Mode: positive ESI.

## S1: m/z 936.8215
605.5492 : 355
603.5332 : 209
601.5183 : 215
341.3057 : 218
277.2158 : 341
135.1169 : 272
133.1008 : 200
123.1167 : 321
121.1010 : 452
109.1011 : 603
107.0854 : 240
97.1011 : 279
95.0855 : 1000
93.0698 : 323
Ion formula probably C57H110NO8+. RT 4072 s.
Peaks:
- 93.0698 = C7H9+
- 95.0855 = C7H11+
- 97.1011 = C7H13+
- 107.0854 = C8H11+
- 109.1011 = C8H13+
- 121.1010 = C9H13+
- 123.1167 = C9H15+
- 133.1008 = C10H13+
- 135.1169 = C10H15+
- 277.2158 = C18H29O2+
- 341.3057 = C21H41O3+
- 603.5332 = C39H71O4+
- 605.5492 = C39H73O4+

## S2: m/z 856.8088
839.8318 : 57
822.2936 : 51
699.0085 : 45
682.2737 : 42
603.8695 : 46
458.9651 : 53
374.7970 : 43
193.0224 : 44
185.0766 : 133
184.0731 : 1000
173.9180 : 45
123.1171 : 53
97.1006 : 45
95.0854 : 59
Small ions: 123.1171 C9H15+, 95.0854 C7H11+. RT 4075 s.

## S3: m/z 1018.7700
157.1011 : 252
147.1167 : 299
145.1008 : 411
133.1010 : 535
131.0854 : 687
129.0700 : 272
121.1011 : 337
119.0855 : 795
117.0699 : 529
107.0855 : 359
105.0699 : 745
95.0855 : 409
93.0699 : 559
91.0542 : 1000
Small ions: 157.1011 C12H13+, 147.1167 C11H15+, 145.1008 C11H13+, 133.1010 C10H13+, 131.0854 C10H11+, 129.0700 C10H9+, 121.1011 C9H13+, 119.0855 C9H11+, 117.0699 C9H9+, 107.0855 C8H11+, 105.0699 C8H9+, 95.0855 C7H11+, 93.0699 C7H9+, 91.0542 C7H7+. Possible markers: 91.0542 (benzyl or tropylium). RT 4079 s.

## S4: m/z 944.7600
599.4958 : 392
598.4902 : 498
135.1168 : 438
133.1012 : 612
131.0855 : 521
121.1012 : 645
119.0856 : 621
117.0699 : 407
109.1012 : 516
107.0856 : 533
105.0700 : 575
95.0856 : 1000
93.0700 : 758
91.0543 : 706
Ion formula probably C61H100NO6+. RT 4083 s.

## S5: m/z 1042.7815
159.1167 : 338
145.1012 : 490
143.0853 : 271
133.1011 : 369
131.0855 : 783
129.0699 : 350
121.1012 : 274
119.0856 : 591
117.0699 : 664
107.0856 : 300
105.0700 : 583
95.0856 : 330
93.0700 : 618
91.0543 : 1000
Ion C69H104NO6+, likely [M+NH4]+ of C69H100O6; structure open. Class: Glycerolipids. (p = 0.84). RT 4084 s.
Peaks:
- 91.0543 = C7H7+
- 93.0700 = C7H9+
- 95.0856 = C7H11+
- 105.0700 = C8H9+
- 107.0856 = C8H11+
- 117.0699 = C9H9+
- 119.0856 = C9H11+
- 121.1012 = C9H13+
- 129.0699 = C10H9+
- 131.0855 = C10H11+
- 133.1011 = C10H13+
- 143.0853 = C11H11+
- 145.1012 = C11H13+
- 159.1167 = C12H15+

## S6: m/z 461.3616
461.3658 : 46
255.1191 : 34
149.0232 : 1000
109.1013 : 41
Ion formula probably C29H49O4+. Class: Benzene and substituted derivatives. (p = 0.71). RT 4088 s.
Peaks:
- 109.1013 = C8H13+
- 149.0232 = C8H5O3+
- 461.3658 = precursor
Ranked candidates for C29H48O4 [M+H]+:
- 1-O-decyl 2-O-undecyl benzene-1,2-dicarboxylate, CCCCCCCCCCCOC(=O)c1ccccc1C(=O)OCCCCCCCCCC 0.22
- 1-O-decyl 2-O-(9-methyldecyl) benzene-1,2-dicarboxylate, CCCCCCCCCCOC(=O)c1ccccc1C(=O)OCCCCCCCCC(C)C 0.06
- 1-O-hexadecyl 2-O-(3-methylbutyl) benzene-1,2-dicarboxylate, CCCCCCCCCCCCCCCCOC(=O)c1ccccc1C(=O)OCCC(C)C 0.04
- 2-O-(8-methylnonyl) 1-O-undecyl benzene-1,2-dicarboxylate, CCCCCCCCCCCOC(=O)c1ccccc1C(=O)OCCCCCCCC(C)C 0.03
- CCCCCCCCCCCCCCCOC(=O)c1ccccc1C(=O)OCCCC(C)C 0.03
- other 0.62

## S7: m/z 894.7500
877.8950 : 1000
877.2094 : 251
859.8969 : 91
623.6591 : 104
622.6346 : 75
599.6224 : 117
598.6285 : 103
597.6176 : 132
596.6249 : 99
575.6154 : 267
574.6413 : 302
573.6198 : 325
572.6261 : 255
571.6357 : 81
Ion formula probably C57H100NO6+. (p = 0.58). RT 4089 s.
Peaks:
- 575.6154 = C40H79O+
- 597.6176 = C39H81O3+
- 598.6285 = C42H80N+

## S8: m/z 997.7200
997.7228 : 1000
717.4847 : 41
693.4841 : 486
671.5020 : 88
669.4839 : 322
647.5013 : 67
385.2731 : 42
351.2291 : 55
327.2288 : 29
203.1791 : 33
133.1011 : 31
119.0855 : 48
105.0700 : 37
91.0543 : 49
Ion formula probably C65H98NaO6+. RT 4101 s.
Peaks:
- 91.0543 = C7H7+
- 105.0700 = C8H9+
- 119.0855 = C9H11+
- 133.1011 = C10H13+
- 203.1791 = C15H23+
- 327.2288 = C20H32NaO2+
- 997.7228 = precursor

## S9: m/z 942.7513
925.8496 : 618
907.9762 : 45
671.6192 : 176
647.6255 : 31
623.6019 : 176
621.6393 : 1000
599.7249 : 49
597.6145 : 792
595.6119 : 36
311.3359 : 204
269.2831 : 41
Ion formula probably C61H100NO6+. Class: Glycerolipids. (p = 0.74). RT 4106 s.
Peaks:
- 269.2831 = C18H37O+
- 597.6145 = C39H81O3+
- 623.6019 = C43H77NO+•
- 671.6192 = C41H83O6+

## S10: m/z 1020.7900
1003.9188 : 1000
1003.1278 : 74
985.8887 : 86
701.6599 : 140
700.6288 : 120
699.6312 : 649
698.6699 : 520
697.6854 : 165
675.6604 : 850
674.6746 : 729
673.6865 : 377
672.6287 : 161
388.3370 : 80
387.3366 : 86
Ion formula probably C67H104NO6+. The selected precursor is its M+2 isotope peak. (p = 0.62). RT 4106 s.

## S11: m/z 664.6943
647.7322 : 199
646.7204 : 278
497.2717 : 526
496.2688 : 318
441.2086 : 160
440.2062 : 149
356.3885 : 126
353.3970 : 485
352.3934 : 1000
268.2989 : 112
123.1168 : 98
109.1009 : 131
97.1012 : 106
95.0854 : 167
Small ions: 123.1168 C9H15+, 109.1009 C8H13+, 97.1012 C7H13+, 95.0854 C7H11+. RT 4107 s.

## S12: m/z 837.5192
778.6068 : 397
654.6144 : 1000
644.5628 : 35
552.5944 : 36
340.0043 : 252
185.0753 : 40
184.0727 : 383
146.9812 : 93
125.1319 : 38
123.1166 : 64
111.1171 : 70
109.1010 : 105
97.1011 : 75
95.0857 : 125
Small ions: 123.1166 C9H15+, 111.1171 C8H15+, 109.1010 C8H13+, 97.1011 C7H13+, 95.0857 C7H11+. RT 4121 s.

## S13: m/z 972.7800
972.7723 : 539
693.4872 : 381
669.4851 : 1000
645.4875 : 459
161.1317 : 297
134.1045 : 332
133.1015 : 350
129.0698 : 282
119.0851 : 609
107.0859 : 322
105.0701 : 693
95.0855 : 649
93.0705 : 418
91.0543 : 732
Small ions: 133.1015 C10H13+, 129.0698 C10H9+, 119.0851 C9H11+, 107.0859 C8H11+, 105.0701 C8H9+, 95.0855 C7H11+, 93.0705 C7H9+, 91.0543 C7H7+. Possible markers: 91.0543 (benzyl or tropylium). RT 4122 s.

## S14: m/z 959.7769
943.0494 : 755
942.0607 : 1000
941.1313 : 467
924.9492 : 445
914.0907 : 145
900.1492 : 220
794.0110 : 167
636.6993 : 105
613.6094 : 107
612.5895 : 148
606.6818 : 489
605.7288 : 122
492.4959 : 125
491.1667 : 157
Ion formula probably C54H108N2O9P+. RT 4125 s.

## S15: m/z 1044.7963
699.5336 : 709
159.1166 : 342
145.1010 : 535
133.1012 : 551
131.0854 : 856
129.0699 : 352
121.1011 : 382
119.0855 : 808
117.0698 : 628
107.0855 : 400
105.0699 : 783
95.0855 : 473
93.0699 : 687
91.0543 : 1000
Small ions: 159.1166 C12H15+, 145.1010 C11H13+, 133.1012 C10H13+, 131.0854 C10H11+, 129.0699 C10H9+, 121.1011 C9H13+, 119.0855 C9H11+, 117.0698 C9H9+, 107.0855 C8H11+, 105.0699 C8H9+, 95.0855 C7H11+, 93.0699 C7H9+, 91.0543 C7H7+. Possible markers: 91.0543 (benzyl or tropylium). RT 4126 s.

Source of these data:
Sample origin: Mus musculus; MERS coronavirus
Mass spectrometer: LTQ Orbitrap Velos
This injection: method: lipidomics LC-MS/MS positive mode, LTQ Orbitrap Velos, HSS T3; strain: C57BL/6J-hDPP4; material: lung; dose: 5x10^6 pfu; time: day 4; treatment: icMERS-CoV MA1 infection, 5x10^6 pfu
Data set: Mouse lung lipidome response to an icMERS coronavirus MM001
